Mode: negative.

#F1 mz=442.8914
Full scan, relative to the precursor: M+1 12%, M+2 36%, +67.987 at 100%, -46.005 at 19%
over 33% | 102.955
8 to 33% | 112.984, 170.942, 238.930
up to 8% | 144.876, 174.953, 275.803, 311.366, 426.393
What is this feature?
Likely inorganic or metal-containing ion. RT = 13.8 min CE 25.

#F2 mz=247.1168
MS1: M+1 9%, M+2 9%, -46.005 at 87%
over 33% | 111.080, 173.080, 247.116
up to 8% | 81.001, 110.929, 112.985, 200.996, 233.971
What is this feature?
Best ion formula, uncertain: C11H19O6-. Another ion of the same compound would help confirm this. RT = 17.1 min CE 25.

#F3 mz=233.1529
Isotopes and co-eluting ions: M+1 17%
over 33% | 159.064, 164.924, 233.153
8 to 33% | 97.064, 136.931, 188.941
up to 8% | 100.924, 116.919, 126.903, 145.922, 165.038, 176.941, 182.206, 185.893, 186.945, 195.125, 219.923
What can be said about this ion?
Best ion formula, uncertain: C15H21O2-. Another ion of the same compound would help confirm this. Some main peaks are unassigned, so the spectrum may be mixed. RT = 12.2 min CE 25.

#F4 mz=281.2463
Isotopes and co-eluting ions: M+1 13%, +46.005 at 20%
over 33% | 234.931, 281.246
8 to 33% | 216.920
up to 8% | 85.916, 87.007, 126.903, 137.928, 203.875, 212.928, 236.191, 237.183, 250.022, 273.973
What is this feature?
Ion formula C18H33O2-; adduct and structure open. May be an in-source fragment. RT = 11.6 min CE 25.

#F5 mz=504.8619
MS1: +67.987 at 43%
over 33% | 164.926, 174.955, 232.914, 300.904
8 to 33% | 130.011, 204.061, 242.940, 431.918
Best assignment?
Likely inorganic or metal-containing ion. RT = 14.6 min CE 25.

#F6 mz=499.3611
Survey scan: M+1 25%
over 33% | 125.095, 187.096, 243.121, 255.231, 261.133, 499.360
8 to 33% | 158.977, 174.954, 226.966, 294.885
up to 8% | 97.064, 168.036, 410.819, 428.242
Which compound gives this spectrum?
Candidate ion formulas, none certain: C22H52N4O6P- (71% of fragment height). RT = 12.9 min CE 25.

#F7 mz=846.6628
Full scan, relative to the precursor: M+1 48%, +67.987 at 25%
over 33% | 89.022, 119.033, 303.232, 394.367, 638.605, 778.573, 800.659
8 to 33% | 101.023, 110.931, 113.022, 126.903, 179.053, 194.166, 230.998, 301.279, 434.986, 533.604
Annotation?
Fragment formulas: 638.605 C40H80NO4-, 394.367 C25H48NO2-, 101.023 C4H5O3-. Ion formula C47H92NO11-; adduct and structure open. RT = 12.3 min CE 25.

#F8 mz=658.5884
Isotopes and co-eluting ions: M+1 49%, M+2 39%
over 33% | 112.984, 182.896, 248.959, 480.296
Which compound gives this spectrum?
Likely inorganic or metal-containing ion. RT = 14.3 min CE 25.

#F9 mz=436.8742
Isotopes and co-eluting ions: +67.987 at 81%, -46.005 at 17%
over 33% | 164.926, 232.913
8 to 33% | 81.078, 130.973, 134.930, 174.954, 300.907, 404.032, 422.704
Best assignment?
Likely inorganic or metal-containing ion. RT = 13.5 min CE 25.

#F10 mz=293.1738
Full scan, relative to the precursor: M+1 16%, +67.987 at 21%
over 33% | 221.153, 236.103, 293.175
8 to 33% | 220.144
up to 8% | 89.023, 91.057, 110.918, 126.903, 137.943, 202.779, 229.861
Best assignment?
[M-H]- of C17H26O4, probably CC(C)(C)C1=CC(O)(CCC(=O)O)C=C(C(C)(C)C)C1=O. Class: Prenol lipids. This scan alone may not settle the call. RT = 15.4 min CE 25.
Chance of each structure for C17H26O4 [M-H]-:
- CC(C)(C)C1=CC(O)(CCC(=O)O)C=C(C(C)(C)C)C1=O 0.83
- not listed 0.17

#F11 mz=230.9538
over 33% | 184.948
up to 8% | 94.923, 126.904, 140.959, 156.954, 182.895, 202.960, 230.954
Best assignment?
Likely inorganic or metal-containing ion. RT = 11.4 min CE 25.

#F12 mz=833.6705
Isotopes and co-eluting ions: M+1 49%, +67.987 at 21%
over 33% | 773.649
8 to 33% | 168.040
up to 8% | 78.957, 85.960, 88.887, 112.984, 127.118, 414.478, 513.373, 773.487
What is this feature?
Mass differences fit C2H4O2 to 773.649. RT = 12.9 min CE 25.

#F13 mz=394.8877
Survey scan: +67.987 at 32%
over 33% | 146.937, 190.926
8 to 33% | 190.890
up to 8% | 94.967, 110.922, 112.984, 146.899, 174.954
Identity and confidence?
Likely inorganic or metal-containing ion. RT = 17.3 min CE 25.

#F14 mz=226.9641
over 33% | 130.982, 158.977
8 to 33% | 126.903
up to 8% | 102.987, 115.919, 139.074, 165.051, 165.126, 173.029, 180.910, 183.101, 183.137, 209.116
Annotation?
Likely inorganic or metal-containing ion. The spectrum may be mixed. RT = 13.2 min CE 25.

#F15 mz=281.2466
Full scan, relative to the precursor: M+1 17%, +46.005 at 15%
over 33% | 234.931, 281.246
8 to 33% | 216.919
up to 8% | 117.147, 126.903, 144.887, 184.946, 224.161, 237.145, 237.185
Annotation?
Likely inorganic or metal-containing ion. RT = 12.0 min CE 25.

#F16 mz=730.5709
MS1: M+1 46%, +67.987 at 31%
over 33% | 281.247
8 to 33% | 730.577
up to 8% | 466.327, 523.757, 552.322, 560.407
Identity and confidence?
Assigned ions: 466.327 C23H49NO6P-, 281.247 C18H33O2-. Probably PE O-36:1, C41H82NO7P, as [M-H]-. RT = 12.5 min CE 25.

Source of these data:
Species: Mus musculus
Instrument: Thermo Q Exactive Plus Orbitrap
Treatment: high-fat diet
Material: liver
Method: negative mode, reversed phase C18
Genotype: LBP overexpression knock-in (LBP KI/KI)
Time: 16 weeks
Sample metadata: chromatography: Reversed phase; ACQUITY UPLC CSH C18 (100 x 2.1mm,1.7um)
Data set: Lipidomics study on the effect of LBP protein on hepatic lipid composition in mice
